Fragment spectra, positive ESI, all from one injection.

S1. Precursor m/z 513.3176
85.1003 = 2%
142.0239 = 11% [C6H6O4+•]
155.0078 = 5% [C3H8O5P+]
173.0193 = 3%
247.0549 = 3%
341.3037 = 100% [C21H41O3+]
342.3056 = 19%
343.3055 = 4%
369.3501 = 2%
374.2604 = 2%
421.2722 = 4%
477.2986 = 7%
478.3029 = 4%
495.3068 = 15%
Interpretation: Probably LPG 18:0, C24H49O9P, as [M+H]+. Retention 550 s.

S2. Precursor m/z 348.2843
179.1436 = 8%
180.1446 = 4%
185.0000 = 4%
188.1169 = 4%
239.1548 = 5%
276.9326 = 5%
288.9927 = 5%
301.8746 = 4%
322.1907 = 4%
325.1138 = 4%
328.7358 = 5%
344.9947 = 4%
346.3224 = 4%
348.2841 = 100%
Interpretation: Ion formula probably C20H39NNaO2+. This ion alone may not settle the call. Retention 552 s.

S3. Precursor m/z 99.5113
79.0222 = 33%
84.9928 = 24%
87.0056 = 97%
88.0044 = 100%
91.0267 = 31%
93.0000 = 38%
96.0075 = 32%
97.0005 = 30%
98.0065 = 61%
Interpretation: Unassigned. Retention 553 s.

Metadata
Source: Mus musculus
Mass spectrometer: maXis
Preparation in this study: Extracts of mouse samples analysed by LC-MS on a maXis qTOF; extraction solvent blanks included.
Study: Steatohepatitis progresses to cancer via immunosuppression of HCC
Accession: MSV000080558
